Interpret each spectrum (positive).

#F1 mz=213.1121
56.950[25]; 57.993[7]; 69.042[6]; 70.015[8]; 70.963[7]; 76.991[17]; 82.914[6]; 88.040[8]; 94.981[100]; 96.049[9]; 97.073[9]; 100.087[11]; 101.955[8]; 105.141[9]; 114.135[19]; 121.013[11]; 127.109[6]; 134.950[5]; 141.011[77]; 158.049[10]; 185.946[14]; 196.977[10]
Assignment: Formula: undetermined. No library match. Retention time: 210 s.

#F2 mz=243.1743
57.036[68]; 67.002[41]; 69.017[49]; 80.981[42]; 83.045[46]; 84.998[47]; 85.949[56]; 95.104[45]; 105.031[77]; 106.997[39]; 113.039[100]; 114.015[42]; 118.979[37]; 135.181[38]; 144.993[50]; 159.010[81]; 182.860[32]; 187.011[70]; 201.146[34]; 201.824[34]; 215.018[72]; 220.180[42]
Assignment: Best ion formula, uncertain: C17H23O+. Much of the strong signal is not assigned to this ion. Retention time: 211 s.

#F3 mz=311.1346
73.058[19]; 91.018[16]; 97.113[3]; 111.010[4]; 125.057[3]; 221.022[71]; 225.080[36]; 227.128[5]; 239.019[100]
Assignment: Reads as siloxane background ion. This scan alone may not settle the call. Estimated probability 0.93. Retention time: 211 s.

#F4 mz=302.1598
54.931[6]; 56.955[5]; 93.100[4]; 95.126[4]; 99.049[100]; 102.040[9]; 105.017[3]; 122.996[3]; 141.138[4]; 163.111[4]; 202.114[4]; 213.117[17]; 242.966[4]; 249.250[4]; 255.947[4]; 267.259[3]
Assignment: The ion is C14H24NO6+. This scan alone may not settle the call. Much of the strong signal is not assigned to this ion. Retention time: 211 s.

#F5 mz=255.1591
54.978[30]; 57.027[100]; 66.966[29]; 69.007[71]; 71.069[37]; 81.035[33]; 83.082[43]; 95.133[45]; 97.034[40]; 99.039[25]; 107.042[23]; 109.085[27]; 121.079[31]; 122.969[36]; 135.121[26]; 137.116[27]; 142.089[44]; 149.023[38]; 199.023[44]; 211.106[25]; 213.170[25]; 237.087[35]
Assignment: Best ion formula, uncertain: C14H23O4+. The call may need more than this one scan. Much of the strong signal is not assigned to this ion. Retention time: 211 s.

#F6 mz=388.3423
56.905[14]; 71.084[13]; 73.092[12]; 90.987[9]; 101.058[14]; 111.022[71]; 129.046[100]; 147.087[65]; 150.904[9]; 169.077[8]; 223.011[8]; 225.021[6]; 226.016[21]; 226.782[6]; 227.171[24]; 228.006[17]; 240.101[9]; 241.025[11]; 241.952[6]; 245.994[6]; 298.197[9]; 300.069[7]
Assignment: Best ion formula, uncertain: C22H46NO4+. Much of the strong signal is not assigned to this ion. Retention time: 211 s.

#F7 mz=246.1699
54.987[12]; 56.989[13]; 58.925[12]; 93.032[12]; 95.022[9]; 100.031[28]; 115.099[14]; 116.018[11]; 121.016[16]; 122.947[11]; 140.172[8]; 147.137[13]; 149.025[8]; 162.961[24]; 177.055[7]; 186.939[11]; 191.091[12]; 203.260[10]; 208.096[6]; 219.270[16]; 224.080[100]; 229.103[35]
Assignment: Best ion formula, uncertain: C12H24NO4+. Much of the strong signal is not assigned to this ion. Retention time: 211 s.

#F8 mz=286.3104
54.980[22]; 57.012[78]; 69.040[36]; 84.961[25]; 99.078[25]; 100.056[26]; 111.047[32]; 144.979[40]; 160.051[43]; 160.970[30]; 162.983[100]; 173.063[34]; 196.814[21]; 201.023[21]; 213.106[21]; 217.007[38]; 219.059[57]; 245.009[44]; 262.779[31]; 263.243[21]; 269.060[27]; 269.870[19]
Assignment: Best ion formula, uncertain: C18H40NO+. Much of the strong signal is not assigned to this ion. Retention time: 211 s.

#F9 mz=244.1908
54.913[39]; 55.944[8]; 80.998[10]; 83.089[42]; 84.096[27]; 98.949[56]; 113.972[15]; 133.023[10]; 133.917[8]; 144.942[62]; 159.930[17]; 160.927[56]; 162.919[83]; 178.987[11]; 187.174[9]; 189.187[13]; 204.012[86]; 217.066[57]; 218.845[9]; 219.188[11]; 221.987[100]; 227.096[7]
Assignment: Best ion formula, uncertain: C13H26NO3+. Much of the strong signal is not assigned to this ion. Retention time: 212 s.

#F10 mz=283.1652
88.068[44]; 142.037[100] (C5H6N2O3+•)
Assignment: Best ion formula, uncertain: C14H23N2O4+. This scan alone may not settle the call. Estimated probability 0.73. Retention time: 212 s.
Structure candidates for C7H11NO2 [2M+H]+, most likely first: 24% 1-morpholin-4-ylprop-2-en-1-one, C=CC(=O)N1CCOCC1 | 76% something else

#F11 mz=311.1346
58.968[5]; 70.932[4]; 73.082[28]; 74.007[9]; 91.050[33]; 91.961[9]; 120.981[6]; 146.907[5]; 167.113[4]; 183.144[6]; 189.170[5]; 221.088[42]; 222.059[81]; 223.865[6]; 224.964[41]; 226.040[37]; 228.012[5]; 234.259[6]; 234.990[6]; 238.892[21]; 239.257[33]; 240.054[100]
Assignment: Reads as siloxane background ion. This scan alone may not settle the call. Estimated probability 0.93. Retention time: 212 s.

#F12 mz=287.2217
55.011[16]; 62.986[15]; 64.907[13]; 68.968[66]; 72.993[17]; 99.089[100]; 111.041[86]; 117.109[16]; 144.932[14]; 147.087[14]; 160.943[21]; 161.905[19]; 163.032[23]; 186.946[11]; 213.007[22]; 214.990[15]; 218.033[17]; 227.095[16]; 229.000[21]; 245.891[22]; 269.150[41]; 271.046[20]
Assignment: Best ion formula, uncertain: C16H31O4+. Much of the strong signal is not assigned to this ion. Retention time: 212 s.

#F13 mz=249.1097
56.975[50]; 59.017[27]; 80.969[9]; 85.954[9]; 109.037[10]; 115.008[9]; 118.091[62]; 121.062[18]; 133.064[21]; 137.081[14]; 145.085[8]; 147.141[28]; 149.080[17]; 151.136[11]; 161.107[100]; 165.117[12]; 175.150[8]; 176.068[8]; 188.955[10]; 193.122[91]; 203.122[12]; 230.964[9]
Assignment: Best ion formula, uncertain: C12H18NaO4+. This ion alone may not settle the call. Much of the strong signal is not assigned to this ion. Retention time: 212 s.

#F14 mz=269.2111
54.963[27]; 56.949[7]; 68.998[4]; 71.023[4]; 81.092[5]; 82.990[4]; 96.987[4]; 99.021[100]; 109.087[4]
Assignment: The ion is C16H29O3+. This scan alone may not settle the call. Much of the strong signal is not assigned to this ion. Retention time: 212 s.

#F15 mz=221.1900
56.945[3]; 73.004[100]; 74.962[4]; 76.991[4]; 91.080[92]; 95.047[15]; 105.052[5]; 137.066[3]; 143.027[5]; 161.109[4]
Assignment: Best ion formula, uncertain: C15H25O+. This scan alone may not settle the call. Much of the strong signal is not assigned to this ion. Retention time: 213 s.

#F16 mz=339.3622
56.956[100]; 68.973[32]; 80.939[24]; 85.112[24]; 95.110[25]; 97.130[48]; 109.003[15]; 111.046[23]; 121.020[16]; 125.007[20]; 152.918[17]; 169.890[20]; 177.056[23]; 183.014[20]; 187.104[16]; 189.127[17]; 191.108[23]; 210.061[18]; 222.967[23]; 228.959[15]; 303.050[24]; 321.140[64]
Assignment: Formula: undetermined. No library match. Retention time: 213 s.

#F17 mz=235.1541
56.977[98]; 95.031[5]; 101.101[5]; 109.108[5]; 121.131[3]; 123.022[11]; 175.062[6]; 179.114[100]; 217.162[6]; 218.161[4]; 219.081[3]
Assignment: The ion is C11H23O5+. This scan alone may not settle the call. Retention time: 213 s.

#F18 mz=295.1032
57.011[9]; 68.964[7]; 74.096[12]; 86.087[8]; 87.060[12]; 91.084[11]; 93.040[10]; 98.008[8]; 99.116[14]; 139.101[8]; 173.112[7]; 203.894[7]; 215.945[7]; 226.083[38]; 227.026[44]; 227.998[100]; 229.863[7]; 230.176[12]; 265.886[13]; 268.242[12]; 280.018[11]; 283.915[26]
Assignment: Formula: undetermined. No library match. Retention time: 213 s.

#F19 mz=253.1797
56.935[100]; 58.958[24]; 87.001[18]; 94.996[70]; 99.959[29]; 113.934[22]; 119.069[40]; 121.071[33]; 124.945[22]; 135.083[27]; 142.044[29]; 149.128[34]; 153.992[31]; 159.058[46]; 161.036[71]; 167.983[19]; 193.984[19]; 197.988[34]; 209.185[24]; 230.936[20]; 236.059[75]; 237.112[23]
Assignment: Formula: undetermined. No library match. Retention time: 213 s.

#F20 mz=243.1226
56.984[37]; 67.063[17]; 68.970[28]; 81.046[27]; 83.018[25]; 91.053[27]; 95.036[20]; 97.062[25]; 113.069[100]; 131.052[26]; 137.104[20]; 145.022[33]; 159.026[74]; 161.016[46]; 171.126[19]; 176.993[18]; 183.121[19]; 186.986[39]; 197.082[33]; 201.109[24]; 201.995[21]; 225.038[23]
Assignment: Best ion formula, uncertain: C12H19O5+. This ion alone may not settle the call. Retention time: 213 s.

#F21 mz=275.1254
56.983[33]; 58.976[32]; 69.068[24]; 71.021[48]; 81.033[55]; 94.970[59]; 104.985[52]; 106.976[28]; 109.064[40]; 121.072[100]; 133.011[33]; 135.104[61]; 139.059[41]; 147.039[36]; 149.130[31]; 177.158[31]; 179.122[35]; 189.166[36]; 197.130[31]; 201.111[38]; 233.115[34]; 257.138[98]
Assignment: Mass differences fit C2H2O to 233.115. Formula: undetermined. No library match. Retention time: 213 s.

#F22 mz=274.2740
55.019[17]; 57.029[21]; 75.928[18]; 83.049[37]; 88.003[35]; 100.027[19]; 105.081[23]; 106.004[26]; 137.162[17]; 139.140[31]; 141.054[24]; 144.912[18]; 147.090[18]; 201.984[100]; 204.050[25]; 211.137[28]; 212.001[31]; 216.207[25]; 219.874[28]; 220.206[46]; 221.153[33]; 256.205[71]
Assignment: Best ion formula, uncertain: C16H36NO2+. Retention time: 213 s.

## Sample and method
Source: Homo sapiens
MS platform: Orbitrap Eclipse
Study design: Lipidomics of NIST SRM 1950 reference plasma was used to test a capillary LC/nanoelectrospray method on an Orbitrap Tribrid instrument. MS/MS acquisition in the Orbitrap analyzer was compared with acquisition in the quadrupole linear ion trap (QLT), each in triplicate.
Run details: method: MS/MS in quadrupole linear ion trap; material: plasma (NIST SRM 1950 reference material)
Title: Maximizing MS/MS Acquisition for Lipidomics Using Capillary Separation and Orbitrap Tribrid Mass Spectrometer
